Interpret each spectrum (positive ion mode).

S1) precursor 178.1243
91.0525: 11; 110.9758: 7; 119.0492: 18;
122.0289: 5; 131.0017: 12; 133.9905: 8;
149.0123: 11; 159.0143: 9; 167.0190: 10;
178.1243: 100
Ion formula probably C11H16NO+. This scan alone may not settle the call. Observed at 8.6 min.

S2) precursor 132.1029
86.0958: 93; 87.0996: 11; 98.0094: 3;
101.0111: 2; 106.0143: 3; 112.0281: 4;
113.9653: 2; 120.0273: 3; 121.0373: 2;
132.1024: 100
Likely formula C6H13NO2 ([M+H]+, ion C6H14NO2+). Likely class: Carboxylic acids and derivatives. This scan alone may not settle the call. Confidence 0.92. Observed at 9.1 min.
Peak assignments: 132.1024: C6H14NO2+ (precursor); 86.0958: C5H12N+ loss of CH2O2
Candidates for C6H13NO2 [M+H]+, with the chance of each: Leucine, CC(C)CC(N)C(=O)O: 0.41; Isoleucine, CCC(C)C(N)C(=O)O: 0.08; none of these: 0.51

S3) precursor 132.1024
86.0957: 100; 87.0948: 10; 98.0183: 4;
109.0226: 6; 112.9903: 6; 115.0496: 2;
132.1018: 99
Tentatively Leucine, CC(C)CC(N)C(=O)O or a related isomer (C6H13NO2, [M+H]+). Likely class: Carboxylic acids and derivatives. Confidence 0.65. Observed at 9.1 min.
Peak assignments: 132.1018: C6H14NO2+ (precursor); 86.0957: C5H12N+ loss of CH2O2
Candidates for C6H13NO2 [M+H]+, with the chance of each: Leucine, CC(C)CC(N)C(=O)O: 0.65; Isoleucine, CCC(C)C(N)C(=O)O: 0.05; none of these: 0.30

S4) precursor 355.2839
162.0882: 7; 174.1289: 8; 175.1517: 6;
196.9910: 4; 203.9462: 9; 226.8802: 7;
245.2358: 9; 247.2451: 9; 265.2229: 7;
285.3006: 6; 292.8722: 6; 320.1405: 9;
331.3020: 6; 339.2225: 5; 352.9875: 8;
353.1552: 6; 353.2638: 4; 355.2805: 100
Composition C21H39O4+; not identified further. This scan alone may not settle the call. Observed at 9.2 min.

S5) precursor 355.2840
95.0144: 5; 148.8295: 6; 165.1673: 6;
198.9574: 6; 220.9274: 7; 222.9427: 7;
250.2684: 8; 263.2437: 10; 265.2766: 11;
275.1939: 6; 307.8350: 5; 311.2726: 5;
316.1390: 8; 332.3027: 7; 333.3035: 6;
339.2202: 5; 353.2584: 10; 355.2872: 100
Composition C21H39O4+; not identified further. This scan alone may not settle the call. Observed at 9.2 min.

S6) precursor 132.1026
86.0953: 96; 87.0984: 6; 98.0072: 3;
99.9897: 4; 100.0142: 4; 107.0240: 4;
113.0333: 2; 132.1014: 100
Likely formula C6H13NO2 ([M+H]+, ion C6H14NO2+). Likely class: Carboxylic acids and derivatives. This scan alone may not settle the call. Confidence 0.92. Observed at 9.3 min.
Peak assignments: 132.1014: C6H14NO2+ (precursor); 86.0953: C5H12N+ loss of CH2O2
Candidates for C6H13NO2 [M+H]+, with the chance of each: Leucine, CC(C)CC(N)C(=O)O: 0.45; Isoleucine, CCC(C)C(N)C(=O)O: 0.07; none of these: 0.48

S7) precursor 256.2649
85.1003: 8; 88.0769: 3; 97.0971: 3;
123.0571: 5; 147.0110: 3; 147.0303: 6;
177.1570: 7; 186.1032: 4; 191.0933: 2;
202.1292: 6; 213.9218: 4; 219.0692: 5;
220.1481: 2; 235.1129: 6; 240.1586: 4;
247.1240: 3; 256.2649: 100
Ion formula probably C16H34NO+. This scan alone may not settle the call. Observed at 9.4 min.

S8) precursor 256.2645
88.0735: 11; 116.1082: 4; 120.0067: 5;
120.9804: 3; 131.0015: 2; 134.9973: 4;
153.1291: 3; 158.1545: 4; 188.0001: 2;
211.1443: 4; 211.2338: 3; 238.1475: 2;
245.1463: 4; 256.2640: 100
Ion formula probably C16H34NO+. This scan alone may not settle the call. Observed at 9.4 min.

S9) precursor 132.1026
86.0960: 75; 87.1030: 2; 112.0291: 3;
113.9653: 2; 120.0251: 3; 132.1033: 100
Tentatively Leucine, CC(C)CC(N)C(=O)O or a related isomer (C6H13NO2, [M+H]+). Likely class: Carboxylic acids and derivatives. Confidence 0.60. Observed at 9.5 min.
Peak assignments: 132.1033: C6H14NO2+ (precursor); 86.0960: C5H12N+ loss of CH2O2
Candidates for C6H13NO2 [M+H]+, with the chance of each: Leucine, CC(C)CC(N)C(=O)O: 0.60; Isoleucine, CCC(C)C(N)C(=O)O: 0.09; none of these: 0.31

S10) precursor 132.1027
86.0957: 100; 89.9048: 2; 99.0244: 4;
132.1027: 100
Likely formula C6H13NO2 ([M+H]+, ion C6H14NO2+). Likely class: Carboxylic acids and derivatives. Confidence 0.89. Observed at 9.5 min.
Peak assignments: 132.1027: C6H14NO2+ (precursor); 86.0957: C5H12N+ loss of CH2O2
Candidates for C6H13NO2 [M+H]+, with the chance of each: Isoleucine, CCC(C)C(N)C(=O)O: 0.26; Leucine, CC(C)CC(N)C(=O)O: 0.07; none of these: 0.67

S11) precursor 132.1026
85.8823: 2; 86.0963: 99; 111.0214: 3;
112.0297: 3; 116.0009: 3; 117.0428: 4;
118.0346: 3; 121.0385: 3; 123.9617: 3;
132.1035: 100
Neutral losses: CH2O2 to 86.0963. Small ions: 86.0963 C5H12N+. Formula candidates: C6H14NO2+ 0.22. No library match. Observed at 9.5 min.

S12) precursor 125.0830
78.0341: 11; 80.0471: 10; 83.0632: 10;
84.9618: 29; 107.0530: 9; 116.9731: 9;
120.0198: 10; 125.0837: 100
Ion formula probably C5H9N4+. This scan alone may not settle the call. Observed at 9.7 min.

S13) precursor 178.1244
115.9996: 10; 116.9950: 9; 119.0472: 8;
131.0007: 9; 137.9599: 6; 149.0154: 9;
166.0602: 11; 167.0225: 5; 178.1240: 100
Ion formula probably C11H16NO+. This scan alone may not settle the call. Observed at 9.8 min.

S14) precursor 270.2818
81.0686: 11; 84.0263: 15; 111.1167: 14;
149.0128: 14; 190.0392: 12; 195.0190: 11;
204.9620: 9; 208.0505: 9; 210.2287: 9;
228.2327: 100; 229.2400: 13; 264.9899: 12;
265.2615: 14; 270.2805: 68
Ion formula probably C17H36NO+. This scan alone may not settle the call. Confidence 0.90. Observed at 9.8 min.
Peak assignments: 270.2805: C17H36NO+ (precursor); 228.2327: C14H30NO+ loss of C3H6; 111.1167: C8H15+; 81.0686: C6H9+
Candidates for C17H35NO [M+H]+, with the chance of each: N-propyltetradecanamide, CCCCCCCCCCCCCC(=O)NCCC: 0.14; N-(propan-2-yl)tetradecanamide, CCCCCCCCCCCCCC(=O)NC(C)C: 0.03; none of these: 0.83

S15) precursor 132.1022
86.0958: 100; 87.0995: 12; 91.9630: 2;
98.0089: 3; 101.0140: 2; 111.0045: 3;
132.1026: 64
Likely formula C6H13NO2 ([M+H]+, ion C6H14NO2+). Likely class: Carboxylic acids and derivatives. This scan alone may not settle the call. Confidence 0.90. Observed at 9.9 min.
Peak assignments: 132.1026: C6H14NO2+ (precursor); 86.0958: C5H12N+ loss of CH2O2
Candidates for C6H13NO2 [M+H]+, with the chance of each: Leucine, CC(C)CC(N)C(=O)O: 0.23; none of these: 0.77

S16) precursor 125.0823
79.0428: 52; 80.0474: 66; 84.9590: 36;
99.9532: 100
Ion formula probably C5H9N4+. This scan alone may not settle the call. Observed at 10.0 min.

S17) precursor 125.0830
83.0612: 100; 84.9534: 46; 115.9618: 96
Ion formula probably C5H9N4+. This scan alone may not settle the call. Observed at 10.0 min.

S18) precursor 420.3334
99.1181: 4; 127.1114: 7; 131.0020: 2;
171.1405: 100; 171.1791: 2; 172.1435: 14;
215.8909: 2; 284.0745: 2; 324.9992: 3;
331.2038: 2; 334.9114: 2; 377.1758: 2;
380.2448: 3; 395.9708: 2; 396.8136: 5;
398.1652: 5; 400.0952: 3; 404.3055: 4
Ion formula probably C22H46NO6+. This scan alone may not settle the call. Some main peaks are unassigned, so the spectrum may be mixed. Observed at 10.0 min.

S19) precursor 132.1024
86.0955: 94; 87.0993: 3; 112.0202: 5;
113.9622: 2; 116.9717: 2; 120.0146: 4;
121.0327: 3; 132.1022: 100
Tentatively Leucine, CC(C)CC(N)C(=O)O or a related isomer (C6H13NO2, [M+H]+). Likely class: Carboxylic acids and derivatives. Confidence 0.63. Observed at 10.0 min.
Peak assignments: 132.1022: C6H14NO2+ (precursor); 86.0955: C5H12N+ loss of CH2O2
Candidates for C6H13NO2 [M+H]+, with the chance of each: Leucine, CC(C)CC(N)C(=O)O: 0.63; Isoleucine, CCC(C)C(N)C(=O)O: 0.06; none of these: 0.31

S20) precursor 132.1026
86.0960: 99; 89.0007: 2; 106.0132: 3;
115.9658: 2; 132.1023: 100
Tentatively Leucine, CC(C)CC(N)C(=O)O or a related isomer (C6H13NO2, [M+H]+). Likely class: Carboxylic acids and derivatives. Confidence 0.63. Observed at 10.1 min.
Peak assignments: 132.1023: C6H14NO2+ (precursor); 86.0960: C5H12N+ loss of CH2O2
Candidates for C6H13NO2 [M+H]+, with the chance of each: Leucine, CC(C)CC(N)C(=O)O: 0.63; Isoleucine, CCC(C)C(N)C(=O)O: 0.06; none of these: 0.31

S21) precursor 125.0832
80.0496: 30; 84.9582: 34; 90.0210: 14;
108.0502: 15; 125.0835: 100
Ion formula probably C5H9N4+. This scan alone may not settle the call. Observed at 10.1 min.

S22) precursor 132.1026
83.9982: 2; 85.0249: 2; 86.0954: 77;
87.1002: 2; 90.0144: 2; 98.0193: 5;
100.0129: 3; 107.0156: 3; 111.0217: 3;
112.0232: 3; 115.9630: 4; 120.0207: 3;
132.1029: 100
Likely formula C6H13NO2 ([M+H]+, ion C6H14NO2+). Likely class: Carboxylic acids and derivatives. This scan alone may not settle the call. Confidence 0.92. Observed at 10.1 min.
Peak assignments: 132.1029: C6H14NO2+ (precursor); 86.0954: C5H12N+ loss of CH2O2
Candidates for C6H13NO2 [M+H]+, with the chance of each: Isoleucine, CCC(C)C(N)C(=O)O: 0.15; Leucine, CC(C)CC(N)C(=O)O: 0.05; none of these: 0.80

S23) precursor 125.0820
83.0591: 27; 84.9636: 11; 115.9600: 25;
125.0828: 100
Ion formula probably C5H9N4+. This scan alone may not settle the call. Observed at 10.1 min.

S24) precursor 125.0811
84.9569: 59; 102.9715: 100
Ion formula probably C5H9N4+. This scan alone may not settle the call. Observed at 10.2 min.

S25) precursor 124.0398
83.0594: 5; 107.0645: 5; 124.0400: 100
Ion formula probably C6H6NO2+. Observed at 10.2 min.

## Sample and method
Acquired on: maXis
Method: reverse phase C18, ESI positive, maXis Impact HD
Run type: blank
Project: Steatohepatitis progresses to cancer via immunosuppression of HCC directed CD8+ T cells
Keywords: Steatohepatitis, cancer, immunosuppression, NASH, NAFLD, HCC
